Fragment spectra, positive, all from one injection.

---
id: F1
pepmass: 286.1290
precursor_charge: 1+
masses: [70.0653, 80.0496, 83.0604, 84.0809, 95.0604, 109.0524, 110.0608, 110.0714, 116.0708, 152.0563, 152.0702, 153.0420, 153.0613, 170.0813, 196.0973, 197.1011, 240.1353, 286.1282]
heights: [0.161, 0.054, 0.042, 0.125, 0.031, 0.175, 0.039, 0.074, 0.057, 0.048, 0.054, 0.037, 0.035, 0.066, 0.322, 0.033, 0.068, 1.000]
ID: Ion formula probably C13H20NO6+. This spectrum alone may not be enough to confirm it. tR 754 s. CE 53.
Structure candidates for C13H19NO6 [M+H]+, most likely first: OCC1OC(OCCc2ccccn2)C(O)C(O)C1O (in silico): 0.14; not listed: 0.86
Peak formulas, by exact mass: 70.0653: C4H8N+; 80.0496: C5H6N+; 84.0809: C5H10N+; 109.0524: C6H7NO+•; 110.0608: C6H8NO+; 116.0708: C5H10NO2+; 152.0563: C4H10NO5+; 152.0702: C8H10NO2+; 153.0420: C7H7NO3+•; 170.0813: C8H12NO3+; 196.0973: C10H14NO3+; 286.1282: precursor

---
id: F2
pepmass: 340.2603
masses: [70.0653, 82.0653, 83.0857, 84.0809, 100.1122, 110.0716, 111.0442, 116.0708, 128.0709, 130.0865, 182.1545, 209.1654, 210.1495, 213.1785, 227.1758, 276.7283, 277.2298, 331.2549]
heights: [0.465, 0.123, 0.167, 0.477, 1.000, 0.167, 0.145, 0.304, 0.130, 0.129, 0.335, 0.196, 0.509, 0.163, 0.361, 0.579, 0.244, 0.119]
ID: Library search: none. Formula: undetermined. Fragments with one fitting formula: 130.0865 C6H12NO2+, 128.0709 C6H10NO2+, 116.0708 C5H10NO2+, 111.0442 C6H7O2+, 110.0716 C5H8N3+, 100.1122 C6H14N+, 84.0809 C5H10N+, 83.0857 C6H11+, 82.0653 C5H8N+, 70.0653 C4H8N+. tR 754 s. CE 53.

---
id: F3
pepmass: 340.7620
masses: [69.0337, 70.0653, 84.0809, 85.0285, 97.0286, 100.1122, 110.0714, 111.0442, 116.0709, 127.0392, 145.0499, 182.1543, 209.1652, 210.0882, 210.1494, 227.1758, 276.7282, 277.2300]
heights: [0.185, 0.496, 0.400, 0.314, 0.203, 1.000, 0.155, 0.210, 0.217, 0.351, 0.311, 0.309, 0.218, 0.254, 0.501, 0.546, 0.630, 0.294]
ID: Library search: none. Formula: undetermined. Fragments with one fitting formula: 127.0392 C6H7O3+, 116.0709 C5H10NO2+, 111.0442 C6H7O2+, 110.0714 C5H8N3+, 100.1122 C6H14N+, 97.0286 C5H5O2+, 85.0285 C4H5O2+, 84.0809 C5H10N+, 70.0653 C4H8N+, 69.0337 C4H5O+. The spectrum may be mixed. tR 754 s. CE 53.

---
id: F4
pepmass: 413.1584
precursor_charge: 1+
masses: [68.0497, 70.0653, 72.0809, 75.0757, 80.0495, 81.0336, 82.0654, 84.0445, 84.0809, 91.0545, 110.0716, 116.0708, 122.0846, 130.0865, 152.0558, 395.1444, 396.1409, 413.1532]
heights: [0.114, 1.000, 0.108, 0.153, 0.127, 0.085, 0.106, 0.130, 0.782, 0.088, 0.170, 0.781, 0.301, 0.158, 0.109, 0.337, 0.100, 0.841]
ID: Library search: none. Formula: undetermined. Fragments with one fitting formula: 130.0865 C6H12NO2+, 116.0708 C5H10NO2+, 110.0716 C5H8N3+, 91.0545 C7H7+, 84.0809 C5H10N+, 84.0445 C4H6NO+, 82.0654 C5H8N+, 81.0336 C5H5O+, 80.0495 C5H6N+, 72.0809 C4H10N+, 70.0653 C4H8N+, 68.0497 C4H6N+. The spectrum may be mixed. tR 755 s. CE 53.

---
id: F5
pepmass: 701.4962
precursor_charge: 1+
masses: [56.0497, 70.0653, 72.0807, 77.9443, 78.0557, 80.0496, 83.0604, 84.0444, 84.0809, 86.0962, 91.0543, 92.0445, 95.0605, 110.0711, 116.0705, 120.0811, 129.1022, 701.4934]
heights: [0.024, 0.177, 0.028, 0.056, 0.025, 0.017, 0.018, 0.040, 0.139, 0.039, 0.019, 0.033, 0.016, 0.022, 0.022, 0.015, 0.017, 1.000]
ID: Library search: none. Formula: undetermined. Fragments with one fitting formula: 129.1022 C6H13N2O+, 120.0811 C8H10N+, 116.0705 C5H10NO2+, 110.0711 C5H8N3+, 95.0605 C5H7N2+, 91.0543 C7H7+, 86.0962 C5H12N+, 84.0809 C5H10N+, 84.0444 C4H6NO+, 83.0604 C4H7N2+, 80.0496 C5H6N+, 72.0807 C4H10N+, 70.0653 C4H8N+, 56.0497 C3H6N+. tR 755 s. CE 53.

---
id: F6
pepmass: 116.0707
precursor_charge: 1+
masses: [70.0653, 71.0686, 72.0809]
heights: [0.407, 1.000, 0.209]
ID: Ion formula C5H10NO2+; adduct and structure open. May be an in-source fragment. Some main peaks are unassigned, so the spectrum may be mixed. tR 757 s. CE 53.

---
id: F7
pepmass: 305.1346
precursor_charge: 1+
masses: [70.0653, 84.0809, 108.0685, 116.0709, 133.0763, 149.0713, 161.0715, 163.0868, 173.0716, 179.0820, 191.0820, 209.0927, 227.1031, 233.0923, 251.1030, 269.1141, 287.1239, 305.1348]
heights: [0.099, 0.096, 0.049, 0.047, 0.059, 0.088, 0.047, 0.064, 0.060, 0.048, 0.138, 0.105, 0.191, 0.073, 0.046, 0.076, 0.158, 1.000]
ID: Likely Deoxyfructosazine, OCC(O)C(O)Cc1cnc(C(O)C(O)C(O)CO)cn1 or a close isomer (C12H20N2O7, [M+H]+). Class: Diazines. tR 757 s. CE 53.
Structure candidates for C12H20N2O7 [M+H]+, most likely first: Deoxyfructosazine, OCC(O)C(O)Cc1cnc(C(O)C(O)C(O)CO)cn1: 0.20; OCC(O)C(O)Cc1cncc(C(O)C(O)C(O)CO)n1: 0.14; not listed: 0.66
Peak formulas, by exact mass: 70.0653: C4H8N+; 84.0809: C5H10N+; 108.0685: C6H8N2+•; 116.0709: C5H10NO2+; 133.0763: C8H9N2+; 149.0713: C8H9N2O+; 161.0715: C9H9N2O+; 163.0868: C9H11N2O+; 173.0716: C10H9N2O+; 179.0820: C9H11N2O2+; 191.0820: C10H11N2O2+; 209.0927: C10H13N2O3+; 227.1031: C10H15N2O4+; 233.0923: C12H13N2O3+; 251.1030: C12H15N2O4+; 269.1141: C12H17N2O5+; 287.1239: C12H19N2O6+; 305.1348: precursor

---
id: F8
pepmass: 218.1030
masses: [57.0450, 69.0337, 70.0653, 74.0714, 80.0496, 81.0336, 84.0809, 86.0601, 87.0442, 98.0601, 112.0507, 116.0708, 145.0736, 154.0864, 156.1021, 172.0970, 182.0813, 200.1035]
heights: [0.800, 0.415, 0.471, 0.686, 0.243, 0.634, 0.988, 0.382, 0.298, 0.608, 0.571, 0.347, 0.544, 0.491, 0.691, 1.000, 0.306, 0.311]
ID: Likely formula C9H15NO5 ([M+H]+, ion C9H16NO5+). The spectrum may be mixed. tR 757 s. CE 53.
Peak formulas, by exact mass: 69.0337: C4H5O+; 70.0653: C4H8N+; 80.0496: C5H6N+; 81.0336: C5H5O+; 84.0809: C5H10N+; 86.0601: C4H8NO+; 87.0442: C4H7O2+; 98.0601: C5H8NO+; 116.0708: C5H10NO2+; 154.0864: C8H12NO2+; 156.1021: C8H14NO2+; 172.0970: C8H14NO3+; 182.0813: C9H12NO3+

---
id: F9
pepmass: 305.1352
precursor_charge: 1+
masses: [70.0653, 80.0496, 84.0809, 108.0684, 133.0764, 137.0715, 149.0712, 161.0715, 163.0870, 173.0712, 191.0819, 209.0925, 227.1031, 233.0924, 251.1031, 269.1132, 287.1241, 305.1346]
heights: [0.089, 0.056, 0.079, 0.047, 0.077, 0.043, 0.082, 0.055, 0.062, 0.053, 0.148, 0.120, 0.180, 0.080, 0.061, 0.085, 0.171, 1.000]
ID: Likely Deoxyfructosazine, OCC(O)C(O)Cc1cnc(C(O)C(O)C(O)CO)cn1 or a close isomer (C12H20N2O7, [M+H]+). Class: Diazines. tR 758 s. CE 53.
Structure candidates for C12H20N2O7 [M+H]+, most likely first: Deoxyfructosazine, OCC(O)C(O)Cc1cnc(C(O)C(O)C(O)CO)cn1: 0.20; OCC(O)C(O)Cc1cncc(C(O)C(O)C(O)CO)n1: 0.14; not listed: 0.66
Peak formulas, by exact mass: 70.0653: C4H8N+; 80.0496: C5H6N+; 84.0809: C5H10N+; 108.0684: C6H8N2+•; 133.0764: C8H9N2+; 137.0715: C7H9N2O+; 149.0712: C8H9N2O+; 161.0715: C9H9N2O+; 163.0870: C9H11N2O+; 173.0712: C10H9N2O+; 191.0819: C10H11N2O2+; 209.0925: C10H13N2O3+; 227.1031: C10H15N2O4+; 233.0924: C12H13N2O3+; 251.1031: C12H15N2O4+; 269.1132: C12H17N2O5+; 287.1241: C12H19N2O6+; 305.1346: precursor

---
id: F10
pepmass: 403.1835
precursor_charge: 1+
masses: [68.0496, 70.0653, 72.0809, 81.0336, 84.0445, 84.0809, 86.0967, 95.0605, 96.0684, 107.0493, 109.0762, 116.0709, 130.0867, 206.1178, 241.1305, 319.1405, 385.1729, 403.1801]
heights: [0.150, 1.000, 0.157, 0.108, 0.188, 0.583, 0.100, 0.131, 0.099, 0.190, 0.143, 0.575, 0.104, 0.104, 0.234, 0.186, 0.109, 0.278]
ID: Ion formula probably C16H27N4O8+. This spectrum alone may not be enough to confirm it. tR 758 s. CE 53.
Structure candidates for C16H26N4O8 [M+H]+, most likely first: CC(O)C(NC(=O)CNC(=O)C(N)CCC(=O)O)C(=O)N1CCCC1C(=O)O (in silico): 0.10; not listed: 0.90
Peak formulas, by exact mass: 68.0496: C4H6N+; 70.0653: C4H8N+; 72.0809: C4H10N+; 81.0336: C5H5O+; 84.0445: C4H6NO+; 84.0809: C5H10N+; 86.0967: C5H12N+; 95.0605: C5H7N2+; 107.0493: C7H7O+; 109.0762: C6H9N2+; 116.0709: C5H10NO2+; 130.0867: C6H12NO2+; 206.1178: C12H16NO2+; 241.1305: C10H17N4O3+; 319.1405: C15H19N4O4+; 385.1729: C16H25N4O7+; 403.1801: precursor

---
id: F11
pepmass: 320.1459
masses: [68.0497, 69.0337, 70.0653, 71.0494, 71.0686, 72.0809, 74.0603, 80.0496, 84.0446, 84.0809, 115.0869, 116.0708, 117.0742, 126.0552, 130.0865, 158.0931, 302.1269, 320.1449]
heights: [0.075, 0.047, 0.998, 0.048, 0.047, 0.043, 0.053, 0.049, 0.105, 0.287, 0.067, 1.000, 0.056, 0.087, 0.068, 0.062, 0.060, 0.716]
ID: Ion formula probably C12H22N3O7+. tR 758 s. CE 53.
Peak formulas, by exact mass: 68.0497: C4H6N+; 69.0337: C4H5O+; 70.0653: C4H8N+; 71.0494: C4H7O+; 72.0809: C4H10N+; 74.0603: C3H8NO+; 80.0496: C5H6N+; 84.0446: C4H6NO+; 84.0809: C5H10N+; 115.0869: C5H11N2O+; 116.0708: C5H10NO2+; 126.0552: C6H8NO2+; 130.0865: C6H12NO2+; 158.0931: C6H12N3O2+; 320.1449: precursor

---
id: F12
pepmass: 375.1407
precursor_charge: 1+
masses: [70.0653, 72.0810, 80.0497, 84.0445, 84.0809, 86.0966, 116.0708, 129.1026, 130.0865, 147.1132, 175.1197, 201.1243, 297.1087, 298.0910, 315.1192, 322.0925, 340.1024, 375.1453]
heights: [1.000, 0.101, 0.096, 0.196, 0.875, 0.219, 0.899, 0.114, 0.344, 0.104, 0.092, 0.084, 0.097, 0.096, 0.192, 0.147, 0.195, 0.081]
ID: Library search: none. Formula candidates: C15H23N2O9+ 0.89. Top candidate: [M+H]+ of C15H22N2O9. If C15H23N2O9+: main product ions: 340.1024 C15H18NO8+, 322.0925 C15H16NO7+, 315.1192 C13H19N2O7+, 297.1087 C13H17N2O6+, 201.1243 C9H17N2O3+, 147.1132 C6H15N2O2+, 130.0865 C6H12NO2+, 129.1026 C6H13N2O+, 116.0708 C5H10NO2+, 86.0966 C5H12N+, 84.0809 C5H10N+, 84.0445 C4H6NO+, 80.0497 C5H6N+, 72.0810 C4H10N+, 70.0653 C4H8N+. The spectrum may be mixed. tR 758 s. CE 53.

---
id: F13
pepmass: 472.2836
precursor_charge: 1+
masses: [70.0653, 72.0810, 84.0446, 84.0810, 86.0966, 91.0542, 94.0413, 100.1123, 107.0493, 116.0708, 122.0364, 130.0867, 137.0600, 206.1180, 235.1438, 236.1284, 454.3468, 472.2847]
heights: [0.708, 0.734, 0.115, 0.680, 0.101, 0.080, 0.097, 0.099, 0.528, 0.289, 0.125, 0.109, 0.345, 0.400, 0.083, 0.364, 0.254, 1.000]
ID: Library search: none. Formula candidates: C23H42N3O5S+ 0.29. Fragments with one fitting formula: 137.0600 C8H9O2+, 130.0867 C6H12NO2+, 116.0708 C5H10NO2+, 107.0493 C7H7O+, 100.1123 C6H14N+, 91.0542 C7H7+, 86.0966 C5H12N+, 84.0810 C5H10N+, 84.0446 C4H6NO+, 72.0810 C4H10N+, 70.0653 C4H8N+. tR 759 s. CE 53.

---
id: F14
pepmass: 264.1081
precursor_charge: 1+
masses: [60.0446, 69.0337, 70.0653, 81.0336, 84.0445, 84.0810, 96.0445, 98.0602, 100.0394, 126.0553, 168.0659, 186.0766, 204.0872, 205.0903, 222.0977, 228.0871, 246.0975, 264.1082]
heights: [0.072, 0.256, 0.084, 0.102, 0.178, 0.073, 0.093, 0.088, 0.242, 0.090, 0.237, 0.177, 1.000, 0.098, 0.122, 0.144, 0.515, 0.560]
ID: Likely formula C10H17NO7 ([M+H]+, ion C10H18NO7+). tR 761 s. CE 53.
Peak formulas, by exact mass: 60.0446: C2H6NO+; 69.0337: C4H5O+; 70.0653: C4H8N+; 81.0336: C5H5O+; 84.0445: C4H6NO+; 84.0810: C5H10N+; 96.0445: C5H6NO+; 98.0602: C5H8NO+; 100.0394: C4H6NO2+; 126.0553: C6H8NO2+; 168.0659: C8H10NO3+; 186.0766: C8H12NO4+; 204.0872: C8H14NO5+; 222.0977: C8H16NO6+; 228.0871: C10H14NO5+; 246.0975: C10H16NO6+; 264.1082: precursor

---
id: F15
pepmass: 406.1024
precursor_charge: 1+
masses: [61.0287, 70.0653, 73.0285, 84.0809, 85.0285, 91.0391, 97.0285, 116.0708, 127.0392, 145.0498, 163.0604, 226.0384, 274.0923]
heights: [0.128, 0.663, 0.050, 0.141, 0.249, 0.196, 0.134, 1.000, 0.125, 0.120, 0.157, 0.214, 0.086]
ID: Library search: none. Formula candidates: C12H24NO12S+ 0.35; C14H21N3O9P+ 0.09. Neutral losses: C6H12O6 to 226.0384. Fragments with one fitting formula: 163.0604 C6H11O5+, 145.0498 C6H9O4+, 127.0392 C6H7O3+, 116.0708 C5H10NO2+, 97.0285 C5H5O2+, 91.0391 C3H7O3+, 85.0285 C4H5O2+, 84.0809 C5H10N+, 70.0653 C4H8N+, 61.0287 C2H5O2+. tR 761 s. CE 53.

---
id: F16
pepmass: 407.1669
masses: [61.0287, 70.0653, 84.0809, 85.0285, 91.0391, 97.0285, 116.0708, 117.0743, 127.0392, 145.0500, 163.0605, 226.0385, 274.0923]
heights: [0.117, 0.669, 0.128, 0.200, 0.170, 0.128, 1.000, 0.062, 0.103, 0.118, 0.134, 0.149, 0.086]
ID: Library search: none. Formula candidates: C16H27N2O10+ 0.79. Top candidate: [M+H]+ of C16H26N2O10. If C16H27N2O10+: peaks explained: 274.0923 C11H16NO7+, 163.0605 C6H11O5+, 145.0500 C6H9O4+, 127.0392 C6H7O3+, 116.0708 C5H10NO2+, 97.0285 C5H5O2+, 91.0391 C3H7O3+, 85.0285 C4H5O2+, 84.0809 C5H10N+, 70.0653 C4H8N+, 61.0287 C2H5O2+. tR 762 s. CE 53.

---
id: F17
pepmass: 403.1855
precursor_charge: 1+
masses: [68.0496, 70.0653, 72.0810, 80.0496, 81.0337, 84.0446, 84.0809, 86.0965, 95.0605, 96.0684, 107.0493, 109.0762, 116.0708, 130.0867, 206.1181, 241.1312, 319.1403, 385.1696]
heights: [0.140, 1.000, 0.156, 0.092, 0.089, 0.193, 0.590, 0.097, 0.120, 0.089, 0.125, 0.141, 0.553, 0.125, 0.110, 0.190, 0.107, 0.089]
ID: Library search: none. Formula: undetermined. Fragments with one fitting formula: 130.0867 C6H12NO2+, 116.0708 C5H10NO2+, 109.0762 C6H9N2+, 107.0493 C7H7O+, 95.0605 C5H7N2+, 86.0965 C5H12N+, 84.0809 C5H10N+, 84.0446 C4H6NO+, 81.0337 C5H5O+, 80.0496 C5H6N+, 72.0810 C4H10N+, 70.0653 C4H8N+, 68.0496 C4H6N+. tR 762 s. CE 53.

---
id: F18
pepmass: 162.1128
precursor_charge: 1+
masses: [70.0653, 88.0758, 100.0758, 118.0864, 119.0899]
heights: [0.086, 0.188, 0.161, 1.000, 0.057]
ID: Likely formula C7H16NO3 ([M]+, ion C7H16NO3+). tR 764 s. CE 53.
Structure candidates for C7H16NO3 [M]+, most likely first: C[N+](C)(C)CC(=O)OCCO (in silico): 0.17; not listed: 0.83
Peak formulas, by exact mass: 70.0653: C4H8N+; 88.0758: C4H10NO+; 100.0758: C5H10NO+; 118.0864: C5H12NO2+

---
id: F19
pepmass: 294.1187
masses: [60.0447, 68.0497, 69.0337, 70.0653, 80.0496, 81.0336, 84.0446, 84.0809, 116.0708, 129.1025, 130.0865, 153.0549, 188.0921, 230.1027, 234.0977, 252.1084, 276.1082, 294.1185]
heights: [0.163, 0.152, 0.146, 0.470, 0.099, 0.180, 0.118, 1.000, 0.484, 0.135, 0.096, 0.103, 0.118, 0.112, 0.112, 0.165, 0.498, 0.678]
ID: Ion formula probably C11H20NO8+. tR 764 s. CE 53.
Peak formulas, by exact mass: 60.0447: C2H6NO+; 68.0497: C4H6N+; 69.0337: C4H5O+; 70.0653: C4H8N+; 80.0496: C5H6N+; 81.0336: C5H5O+; 84.0446: C4H6NO+; 84.0809: C5H10N+; 116.0708: C5H10NO2+; 130.0865: C6H12NO2+; 153.0549: C8H9O3+; 188.0921: C8H14NO4+; 230.1027: C10H16NO5+; 234.0977: C9H16NO6+; 252.1084: C9H18NO7+; 276.1082: C11H18NO7+; 294.1185: precursor

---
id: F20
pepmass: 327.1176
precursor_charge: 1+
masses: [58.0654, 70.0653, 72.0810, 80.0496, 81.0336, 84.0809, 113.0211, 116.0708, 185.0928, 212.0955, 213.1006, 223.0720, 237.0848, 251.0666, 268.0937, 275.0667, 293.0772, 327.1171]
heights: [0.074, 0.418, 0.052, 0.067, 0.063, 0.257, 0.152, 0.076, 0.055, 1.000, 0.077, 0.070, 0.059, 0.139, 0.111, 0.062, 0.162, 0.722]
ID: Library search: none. Formula: undetermined. Fragments with one fitting formula: 116.0708 C5H10NO2+, 84.0809 C5H10N+, 81.0336 C5H5O+, 80.0496 C5H6N+, 72.0810 C4H10N+, 70.0653 C4H8N+, 58.0654 C3H8N+. The spectrum may be mixed. tR 765 s. CE 53.

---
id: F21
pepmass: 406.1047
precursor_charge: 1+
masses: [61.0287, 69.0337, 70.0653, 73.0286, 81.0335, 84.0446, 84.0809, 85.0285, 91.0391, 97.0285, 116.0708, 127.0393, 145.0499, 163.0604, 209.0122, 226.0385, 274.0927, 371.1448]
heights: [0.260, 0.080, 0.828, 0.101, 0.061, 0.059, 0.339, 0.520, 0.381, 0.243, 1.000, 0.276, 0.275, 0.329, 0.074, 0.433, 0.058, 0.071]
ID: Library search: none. Formula candidates: C16H19F3N3O4S+ 0.59; C21H16N3O6+ 0.21; C16H21N3NaO6S+ 0.20. Top candidate: [M+H]+ of C16H18F3N3O4S. If C16H19F3N3O4S+: assigned ions: 145.0499 C6H9O4+, 116.0708 C5H10NO2+, 97.0285 C5H5O2+, 91.0391 C3H7O3+, 85.0285 C4H5O2+, 84.0809 C5H10N+, 84.0446 C4H6NO+, 81.0335 C5H5O+, 73.0286 C3H5O2+, 70.0653 C4H8N+, 69.0337 C4H5O+, 61.0287 C2H5O2+. tR 766 s. CE 53.

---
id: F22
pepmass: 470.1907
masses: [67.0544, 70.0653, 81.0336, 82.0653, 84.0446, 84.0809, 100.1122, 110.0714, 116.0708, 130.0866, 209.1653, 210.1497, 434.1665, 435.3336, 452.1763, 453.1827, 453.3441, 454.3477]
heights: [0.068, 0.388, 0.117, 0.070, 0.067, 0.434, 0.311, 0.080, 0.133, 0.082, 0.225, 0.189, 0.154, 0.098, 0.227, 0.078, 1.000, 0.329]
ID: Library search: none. Formula: undetermined. Fragments with one fitting formula: 130.0866 C6H12NO2+, 116.0708 C5H10NO2+, 110.0714 C5H8N3+, 100.1122 C6H14N+, 84.0809 C5H10N+, 84.0446 C4H6NO+, 82.0653 C5H8N+, 81.0336 C5H5O+, 70.0653 C4H8N+, 67.0544 C5H7+. tR 766 s. CE 53.

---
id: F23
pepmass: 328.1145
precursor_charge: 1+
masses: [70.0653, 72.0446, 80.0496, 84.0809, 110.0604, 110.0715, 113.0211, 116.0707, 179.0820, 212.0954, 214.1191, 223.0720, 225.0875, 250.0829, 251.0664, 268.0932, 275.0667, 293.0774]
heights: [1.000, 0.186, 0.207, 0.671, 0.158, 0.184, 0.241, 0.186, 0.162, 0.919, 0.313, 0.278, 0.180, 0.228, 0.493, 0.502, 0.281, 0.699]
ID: Ion formula probably C13H18N3O7+. tR 769 s. CE 53.
Peak formulas, by exact mass: 70.0653: C4H8N+; 72.0446: C3H6NO+; 80.0496: C5H6N+; 84.0809: C5H10N+; 110.0604: C6H8NO+; 110.0715: C5H8N3+; 116.0707: C5H10NO2+; 179.0820: C9H11N2O2+; 214.1191: C9H16N3O3+; 223.0720: C10H11N2O4+; 225.0875: C10H13N2O4+; 250.0829: C11H12N3O4+; 251.0664: C11H11N2O5+; 268.0932: C11H14N3O5+; 275.0667: C13H11N2O5+; 293.0774: C13H13N2O6+

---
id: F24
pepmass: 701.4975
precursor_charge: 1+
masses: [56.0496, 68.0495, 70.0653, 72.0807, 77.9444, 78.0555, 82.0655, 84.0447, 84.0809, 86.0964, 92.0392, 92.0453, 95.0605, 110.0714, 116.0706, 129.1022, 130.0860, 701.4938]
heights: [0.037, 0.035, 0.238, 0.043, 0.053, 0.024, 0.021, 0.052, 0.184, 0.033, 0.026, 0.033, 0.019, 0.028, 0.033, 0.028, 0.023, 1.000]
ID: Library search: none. Formula: undetermined. Fragments with one fitting formula: 130.0860 C6H12NO2+, 129.1022 C6H13N2O+, 116.0706 C5H10NO2+, 110.0714 C5H8N3+, 95.0605 C5H7N2+, 86.0964 C5H12N+, 84.0809 C5H10N+, 84.0447 C4H6NO+, 82.0655 C5H8N+, 78.0555 C2H8NO2+, 72.0807 C4H10N+, 70.0653 C4H8N+, 68.0495 C4H6N+, 56.0496 C3H6N+. tR 769 s. CE 53.

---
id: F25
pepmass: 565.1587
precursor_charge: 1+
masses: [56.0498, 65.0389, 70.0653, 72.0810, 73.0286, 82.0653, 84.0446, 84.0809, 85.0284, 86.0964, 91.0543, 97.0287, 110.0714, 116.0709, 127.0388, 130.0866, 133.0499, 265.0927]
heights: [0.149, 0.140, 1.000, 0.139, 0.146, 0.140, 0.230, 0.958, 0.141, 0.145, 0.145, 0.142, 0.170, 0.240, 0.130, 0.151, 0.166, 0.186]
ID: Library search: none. Formula: undetermined. Fragments with one fitting formula: 133.0499 C5H9O4+, 130.0866 C6H12NO2+, 127.0388 C6H7O3+, 116.0709 C5H10NO2+, 110.0714 C5H8N3+, 97.0287 C5H5O2+, 91.0543 C7H7+, 86.0964 C5H12N+, 85.0284 C4H5O2+, 84.0809 C5H10N+, 84.0446 C4H6NO+, 82.0653 C5H8N+, 73.0286 C3H5O2+, 72.0810 C4H10N+, 70.0653 C4H8N+, 65.0389 C5H5+, 56.0498 C3H6N+. tR 770 s. CE 53.

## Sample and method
Organism listed for the study: Mus musculus
Instrument: Thermo Q Exactive Orbitrap
Study design: Germ-free NOD mice were colonized with stool microbiota from human trial participants who did or did not respond to short-chain fatty acid biotherapy. Stool metabolomes of the pups were compared between mice receiving responder and non-responder microbiota.
Sample: chromatography: HILIC; Merck SeQuant ZIC-pHILIC (150 x 2.1mm,5um); material: Feces
Study: Human to mouse microbiota transfer model demonstrates disease-modifying effects of the short-chain fatty acid biotherapy modified microbiota
